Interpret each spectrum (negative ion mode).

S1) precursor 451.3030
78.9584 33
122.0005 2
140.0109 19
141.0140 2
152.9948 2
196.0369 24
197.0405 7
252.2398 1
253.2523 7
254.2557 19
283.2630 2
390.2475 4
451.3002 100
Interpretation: Ion formula C22H45NO6P-; adduct and structure open. The selected precursor is its M+1 isotope peak. Confidence 0.94. Retention time: 576 s. Collision energy 35.

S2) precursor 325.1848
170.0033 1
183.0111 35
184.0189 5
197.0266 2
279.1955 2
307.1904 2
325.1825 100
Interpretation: [M-H]- of C18H30O3S; a weak lead is 4-dodecan-6-ylbenzenesulfonic acid, CCCCCCC(CCCCC)c1ccc(S(=O)(=O)O)cc1 or something close to it. Confidence 0.52. Retention time: 578 s. Collision energy 35.
Candidates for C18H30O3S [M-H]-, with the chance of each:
- 0.30 4-dodecan-3-ylbenzenesulfonic acid, CCCCCCCCCC(CC)c1ccc(S(=O)(=O)O)cc1
- 0.09 4-dodecan-2-ylbenzenesulfonic acid, CCCCCCCCCCC(C)c1ccc(S(=O)(=O)O)cc1
- 0.03 4-dodecan-6-ylbenzenesulfonic acid, CCCCCCC(CCCCC)c1ccc(S(=O)(=O)O)cc1
- 0.03 4-(4,6,8-trimethylnonan-3-yl)benzenesulfonic acid, CCC(c1ccc(S(=O)(=O)O)cc1)C(C)CC(C)CC(C)C
- 0.55 other
Peak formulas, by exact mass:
- 183.0111 C8H7O3S- (C10H22 lost)
- 184.0189 C8H8O3S-•
- 197.0266 C9H9O3S- (C9H20 lost)
- 279.1955 C17H27O3- (CH2S lost)
- 325.1825 C18H29O3S- precursor

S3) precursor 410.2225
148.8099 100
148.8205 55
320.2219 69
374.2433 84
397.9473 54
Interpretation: Best ion formula, uncertain: C21H33ClN3O3-. Another ion of the same compound would help confirm this. Retention time: 578 s. Collision energy 35.

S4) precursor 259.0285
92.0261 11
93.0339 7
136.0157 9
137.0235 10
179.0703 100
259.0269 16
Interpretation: Likely propyl 4-hydroxybenzoate sulfate, CCCOC(=O)c1ccc(OS(=O)(=O)O)cc1 (C10H12O6S, [M-H]-). Class: Benzene and substituted derivatives. Confidence 0.76. Retention time: 578 s. Collision energy 35.
Candidates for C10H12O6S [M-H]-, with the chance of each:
- 0.76 propyl 4-hydroxybenzoate sulfate, CCCOC(=O)c1ccc(OS(=O)(=O)O)cc1
- 0.24 other
Peak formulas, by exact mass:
- 92.0261 C6H4O-•
- 93.0339 C6H5O- (C4H6O5S lost)
- 137.0235 C7H5O3- (C3H6O3S lost)
- 179.0703 C10H11O3- (*Oc1ccc(C(=O)OCCC)cc1)
- 259.0269 C10H11O6S- precursor

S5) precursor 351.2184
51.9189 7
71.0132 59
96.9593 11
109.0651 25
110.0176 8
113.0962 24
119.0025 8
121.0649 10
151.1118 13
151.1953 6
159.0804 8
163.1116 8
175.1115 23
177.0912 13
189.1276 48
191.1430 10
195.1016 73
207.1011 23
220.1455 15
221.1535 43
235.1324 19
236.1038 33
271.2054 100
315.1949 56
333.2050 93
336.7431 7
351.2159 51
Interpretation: [M-H]- of C20H32O5; a weak lead is Prostaglandin E2, CCCCCC(O)C=CC1C(O)CC(=O)C1CC=CCCCC(=O)O or something close to it. Confidence 0.60. Retention time: 579 s. Collision energy 35.
Candidates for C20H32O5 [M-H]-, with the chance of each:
- 0.28 Prostaglandin E2, CCCCCC(O)C=CC1C(O)CC(=O)C1CC=CCCCC(=O)O
- 0.08 CCCCCC(O)C=CC1C(O)CC2OC(=CCCC(=O)O)CCC21
- 0.08 CCCCCC(O)C=CC1C2=CC(CCCCC(=O)O)OC2CC1O
- 0.56 other
Peak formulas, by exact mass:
- 71.0132 C3H3O2-
- 109.0651 C7H9O-
- 113.0962 C7H13O-
- 121.0649 C8H9O-
- 151.1118 C10H15O-
- 159.0804 C11H11O- (C9H20O4 lost)
- 163.1116 C11H15O- (C9H16O4 lost)
- 175.1115 C12H15O- (C8H16O4 lost)
- 177.0912 C11H13O2- (C9H18O3 lost)
- 189.1276 C13H17O- (C7H14O4 lost)
- 191.1430 C13H19O- (C7H12O4 lost)
- 195.1016 C11H15O3- (C9H16O2 lost)
- 207.1011 C12H15O3- (C8H16O2 lost)
- 220.1455 C14H20O2-•
- 221.1535 C14H21O2- (C6H10O3 lost)
- 235.1324 C14H19O3- (C6H12O2 lost)
- 236.1038 C13H16O4-•
- 271.2054 C19H27O- (CH4O4 lost)
- 315.1949 C20H27O3- (2 H2O lost)
- 333.2050 C20H29O4- (H2O lost)
- 351.2159 C20H31O5- precursor

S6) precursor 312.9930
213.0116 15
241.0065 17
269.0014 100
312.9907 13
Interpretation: Likely formula C14H6N2O5S ([M-H]-, ion C14H5N2O5S-). Confidence 0.72. Retention time: 579 s. Collision energy 35.

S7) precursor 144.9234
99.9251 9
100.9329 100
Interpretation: Likely inorganic or metal-containing ion. Confidence 0.80. Retention time: 580 s. Collision energy 35.

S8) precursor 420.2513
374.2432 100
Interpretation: Ion formula C22H34N3O5-; adduct and structure open. This scan alone may not settle the call. Confidence 0.96. Retention time: 580 s. Collision energy 35.
Peak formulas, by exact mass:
- 374.2432 C21H32N3O3- (CH2O2 lost)

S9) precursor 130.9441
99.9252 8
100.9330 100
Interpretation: Likely inorganic or metal-containing ion. Confidence 0.80. Retention time: 580 s. Collision energy 35.

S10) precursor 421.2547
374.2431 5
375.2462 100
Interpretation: Ion formula C22H34N3O5-; adduct and structure open. The selected precursor is its M+1 isotope peak. Retention time: 581 s. Collision energy 35.

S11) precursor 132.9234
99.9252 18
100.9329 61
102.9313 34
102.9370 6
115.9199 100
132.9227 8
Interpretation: Likely inorganic or metal-containing ion. Confidence 0.80. Retention time: 581 s. Collision energy 35.

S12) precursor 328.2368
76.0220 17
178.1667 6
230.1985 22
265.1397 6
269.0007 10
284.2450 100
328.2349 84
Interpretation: Ion formula C22H31O2-; adduct and structure open. The selected precursor is its M+1 isotope peak. Retention time: 581 s. Collision energy 35.

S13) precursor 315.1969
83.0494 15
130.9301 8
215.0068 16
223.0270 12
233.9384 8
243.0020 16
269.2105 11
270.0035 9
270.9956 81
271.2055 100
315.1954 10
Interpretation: Likely formula C20H28O3 ([M-H]-, ion C20H27O3-). Retention time: 582 s. Collision energy 35.

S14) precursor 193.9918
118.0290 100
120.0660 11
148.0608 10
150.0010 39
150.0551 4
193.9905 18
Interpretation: Best ion formula, uncertain: C8H4NO3S-. Confidence 0.57. Retention time: 582 s. Collision energy 35.
Peak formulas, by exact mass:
- 118.0290 C7H4NO- (CO2S lost)
- 150.0010 C7H4NOS- (CO2 lost)
- 193.9905 C8H4NO3S- precursor

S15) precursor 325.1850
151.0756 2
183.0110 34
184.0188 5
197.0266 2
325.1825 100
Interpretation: [M-H]- of C18H30O3S; a weak lead is 4-dodecan-6-ylbenzenesulfonic acid, CCCCCCC(CCCCC)c1ccc(S(=O)(=O)O)cc1 or something close to it. Confidence 0.52. Retention time: 583 s. Collision energy 35.
Candidates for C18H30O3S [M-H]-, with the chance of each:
- 0.30 4-dodecan-3-ylbenzenesulfonic acid, CCCCCCCCCC(CC)c1ccc(S(=O)(=O)O)cc1
- 0.09 4-dodecan-2-ylbenzenesulfonic acid, CCCCCCCCCCC(C)c1ccc(S(=O)(=O)O)cc1
- 0.03 4-dodecan-6-ylbenzenesulfonic acid, CCCCCCC(CCCCC)c1ccc(S(=O)(=O)O)cc1
- 0.03 4-(4,6,8-trimethylnonan-3-yl)benzenesulfonic acid, CCC(c1ccc(S(=O)(=O)O)cc1)C(C)CC(C)CC(C)C
- 0.55 other
Peak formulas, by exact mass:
- 151.0756 C9H11O2- (C9H18OS lost)
- 183.0110 C8H7O3S- (C10H22 lost)
- 184.0188 C8H8O3S-•
- 197.0266 C9H9O3S- (C9H20 lost)
- 325.1825 C18H29O3S- precursor

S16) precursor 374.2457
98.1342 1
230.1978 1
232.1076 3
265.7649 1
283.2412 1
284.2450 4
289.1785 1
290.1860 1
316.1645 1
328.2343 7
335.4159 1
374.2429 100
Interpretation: Best ion formula, uncertain: C21H32N3O3-. This scan alone may not settle the call. Retention time: 583 s. Collision energy 35.

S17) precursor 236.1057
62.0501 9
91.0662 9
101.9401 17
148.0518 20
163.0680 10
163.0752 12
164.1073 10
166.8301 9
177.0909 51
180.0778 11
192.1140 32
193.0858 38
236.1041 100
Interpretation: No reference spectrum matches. Candidate ion formulas, none certain: C9H19NO4P- 0.09. Losses from the precursor: CO2 to 192.1140. Retention time: 583 s. Collision energy 35.

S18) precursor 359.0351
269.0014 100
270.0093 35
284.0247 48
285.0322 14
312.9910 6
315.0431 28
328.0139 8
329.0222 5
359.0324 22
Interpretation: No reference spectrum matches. Candidate ion formulas, none certain: C16H11N2O6S- 0.87. Top candidate: [M-H]- of C16H12N2O6S. Under C16H11N2O6S-: fragment formulas: 329.0222 C15H9N2O5S-, 315.0431 C15H11N2O4S-, 285.0322 C14H9N2O3S-. Losses from the precursor: CO2 to 315.0431, C2H2O3 to 285.0322. Retention time: 583 s. Collision energy 35.

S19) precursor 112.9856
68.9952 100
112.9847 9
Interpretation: Tentatively Trifluoroacetic acid, O=C(O)C(F)(F)F (C2HF3O2, [M-H]-). Confidence 0.60. Retention time: 584 s. Collision energy 35.
Candidates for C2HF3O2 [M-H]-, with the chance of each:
- 0.60 Trifluoroacetic acid, O=C(O)C(F)(F)F
- 0.12 2,2-difluoro-2-hydroxyacetyl fluoride, O=C(F)C(O)(F)F
- 0.03 fluoro 2,2-difluoroacetate, O=C(OF)C(F)F
- 0.25 other
Peak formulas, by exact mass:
- 68.9952 CF3- (CO2 lost)
- 112.9847 C2F3O2- precursor

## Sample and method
Source: Homo sapiens
MS platform: Thermo Fusion Tribrid Orbitrap
Preparation in this study: Biopsies (~5 mg) homogenised in 80% methanol, centrifuged, dried, reconstituted in 15% acetonitrile; reversed-phase UPLC CSH C18 on Orbitrap Fusion Tribrid, untargeted LC-MS.
Material: colon biopsy
Treatment: none (non-IBD control)
Clinical group: non-IBD control
Run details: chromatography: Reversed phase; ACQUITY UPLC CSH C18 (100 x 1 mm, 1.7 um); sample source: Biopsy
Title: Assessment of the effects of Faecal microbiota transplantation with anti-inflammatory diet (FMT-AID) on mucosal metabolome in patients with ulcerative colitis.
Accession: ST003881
